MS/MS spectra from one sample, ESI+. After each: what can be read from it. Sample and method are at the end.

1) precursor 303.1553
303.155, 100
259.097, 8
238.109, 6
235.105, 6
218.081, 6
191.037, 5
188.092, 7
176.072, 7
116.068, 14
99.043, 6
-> Formula: undetermined. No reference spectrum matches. Elutes at 0.3 min.

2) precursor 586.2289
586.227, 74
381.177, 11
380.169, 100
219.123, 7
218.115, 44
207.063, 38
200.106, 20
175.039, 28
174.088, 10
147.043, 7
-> Candidate ion formulas, none certain: C30H36NO11+ (score 0.38, explains 92%). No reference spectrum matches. Elutes at 2.6 min.

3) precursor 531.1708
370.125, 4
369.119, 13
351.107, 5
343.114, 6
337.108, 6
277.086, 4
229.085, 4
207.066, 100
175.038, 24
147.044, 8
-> Losses from the precursor: C6H10O5 to 369.119, C12H20O10 to 207.066. Ion C23H31O14+, likely [M+H]+ of C23H30O14; structure open. Elutes at 2.7 min.

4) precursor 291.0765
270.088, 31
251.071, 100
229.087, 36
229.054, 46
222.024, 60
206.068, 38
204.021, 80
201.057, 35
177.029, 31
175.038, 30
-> Formula: undetermined. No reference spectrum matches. Elutes at 2.9 min.

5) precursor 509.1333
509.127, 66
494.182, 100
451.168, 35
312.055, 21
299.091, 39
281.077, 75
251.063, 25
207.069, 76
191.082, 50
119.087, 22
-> Formula: undetermined. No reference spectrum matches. Elutes at 3.0 min.

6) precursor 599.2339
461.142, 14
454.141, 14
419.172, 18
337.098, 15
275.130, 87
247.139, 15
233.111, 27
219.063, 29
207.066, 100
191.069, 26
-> Losses from the precursor: C6H12O6 to 419.172, C12H20O10 to 275.130. Formula: undetermined. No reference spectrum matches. Elutes at 3.1 min.

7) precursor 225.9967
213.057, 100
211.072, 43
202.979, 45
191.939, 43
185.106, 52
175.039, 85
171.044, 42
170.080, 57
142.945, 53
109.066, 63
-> Formula: undetermined. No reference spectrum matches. Elutes at 4.0 min.

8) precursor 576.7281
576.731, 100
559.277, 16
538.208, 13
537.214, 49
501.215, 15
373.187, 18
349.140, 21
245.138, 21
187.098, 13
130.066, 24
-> Low-mass fragments fit 130.066 C9H8N+. Formula: undetermined. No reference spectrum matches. Elutes at 5.3 min.

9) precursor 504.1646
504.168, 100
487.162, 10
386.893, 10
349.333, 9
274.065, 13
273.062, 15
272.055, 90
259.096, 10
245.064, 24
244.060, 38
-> Candidate ion formulas, none certain: C28H26NO8+ (score 0.15, explains 64%). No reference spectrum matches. Elutes at 5.5 min.

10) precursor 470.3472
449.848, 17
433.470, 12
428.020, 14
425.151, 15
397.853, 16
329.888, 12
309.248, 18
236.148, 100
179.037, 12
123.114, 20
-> Candidate ion formulas, none certain: C26H48NO6+ (score 0.55, explains 34%). If right, neutral C26H47NO6, [M+H]+. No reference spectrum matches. Elutes at 6.5 min.

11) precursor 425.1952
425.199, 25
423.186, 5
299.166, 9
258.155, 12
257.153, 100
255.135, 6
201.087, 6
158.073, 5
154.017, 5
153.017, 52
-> Ion formula probably C25H29O6+. A better scan would help confirm this. Elutes at 6.8 min.

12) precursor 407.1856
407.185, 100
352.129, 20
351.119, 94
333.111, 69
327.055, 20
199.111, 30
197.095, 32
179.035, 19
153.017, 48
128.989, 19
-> Ion C25H27O5+, likely [M+H]+ of C25H26O5; structure open. Some main peaks are unassigned, so the spectrum may be mixed. Elutes at 7.0 min.

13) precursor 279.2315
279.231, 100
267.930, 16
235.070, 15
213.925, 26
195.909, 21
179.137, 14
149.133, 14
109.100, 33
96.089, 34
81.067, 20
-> Fragments: 149.133 C11H17+, 109.100 C8H13+. Ion formula probably C18H31O2+. Some main peaks are unassigned, so the spectrum may be mixed. Elutes at 7.2 min.

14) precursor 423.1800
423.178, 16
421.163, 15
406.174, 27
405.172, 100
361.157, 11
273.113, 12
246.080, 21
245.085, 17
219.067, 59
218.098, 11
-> Ion formula probably C25H27O6+. Elutes at 7.3 min.

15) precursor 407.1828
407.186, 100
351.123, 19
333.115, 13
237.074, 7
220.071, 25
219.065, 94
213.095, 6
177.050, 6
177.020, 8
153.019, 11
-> Ion formula probably C25H27O5+. A better scan would help confirm this. Elutes at 8.5 min.
Candidates for C25H26O5 [M+H]+, with the chance of each: CC(C)=CCc1cccc(C2CC(=O)c3c(O)cc4c(c3O2)C=CC(C)(C)O4)c1O, p=21% | CC(C)=CCc1cc(C2CC(=O)c3c(O)cc4c(c3O2)C=CC(C)(C)O4)ccc1O, p=5% | CC(C)=CCC1C(=O)c2c(O)cc3c(c2OC1c1ccc(O)cc1)C=CC(C)(C)O3, p=4% | CC(C)=CCc1cc(C2CC(=O)c3c(cc4c(c3O)C=CC(C)(C)O4)O2)ccc1O, p=3% | none of these, p=67%

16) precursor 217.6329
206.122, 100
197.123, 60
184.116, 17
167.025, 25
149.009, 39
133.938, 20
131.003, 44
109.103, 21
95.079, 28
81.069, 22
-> Formula: undetermined. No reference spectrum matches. Elutes at 8.8 min.

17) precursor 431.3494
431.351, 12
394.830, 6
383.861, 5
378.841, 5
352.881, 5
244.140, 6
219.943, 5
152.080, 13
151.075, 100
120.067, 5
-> Candidate ion formulas, none certain: C23H47N2O5+ (score 0.10, explains 43%). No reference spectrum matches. Elutes at 9.1 min.

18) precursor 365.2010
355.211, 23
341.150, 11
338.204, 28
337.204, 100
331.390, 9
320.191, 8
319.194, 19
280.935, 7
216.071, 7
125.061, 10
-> Losses from the precursor: CO to 337.204, CH2O2 to 319.194. Low-mass fragments fit 125.061 C7H9O2+. Formula: undetermined. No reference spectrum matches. Elutes at 9.6 min.

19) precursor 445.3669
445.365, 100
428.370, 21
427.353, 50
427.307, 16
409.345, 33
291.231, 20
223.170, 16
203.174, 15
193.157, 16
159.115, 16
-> Losses from the precursor: 2 H2O to 409.345. Ion formula probably C29H49O3+. Elutes at 10.5 min.

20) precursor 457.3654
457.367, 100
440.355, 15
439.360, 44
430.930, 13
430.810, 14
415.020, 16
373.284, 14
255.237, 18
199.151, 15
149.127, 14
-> Ion formula probably C30H49O3+. Some main peaks are unassigned, so the spectrum may be mixed. Elutes at 10.9 min.

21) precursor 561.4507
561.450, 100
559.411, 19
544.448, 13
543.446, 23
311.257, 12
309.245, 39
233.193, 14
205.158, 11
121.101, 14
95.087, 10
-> Peaks explained: 311.257 C19H35O3+, 205.158 C14H21O+, 121.101 C9H13+. Ion formula probably C35H61O5+. Elutes at 11.8 min.

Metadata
Sample origin: Citrus sinensis
Instrument: maXis 4G
Preparation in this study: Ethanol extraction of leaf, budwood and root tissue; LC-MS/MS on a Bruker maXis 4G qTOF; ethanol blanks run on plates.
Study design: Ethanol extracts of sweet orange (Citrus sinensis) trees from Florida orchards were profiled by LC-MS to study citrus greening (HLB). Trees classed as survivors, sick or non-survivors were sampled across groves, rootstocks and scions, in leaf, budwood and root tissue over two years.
Setting: orchard grove
Disease rating: 3.5
Extract: ethanol
Health: Sick
Strain: Hamlin scion
Genotype: rootstock Swingle
Material: Budwood
Title: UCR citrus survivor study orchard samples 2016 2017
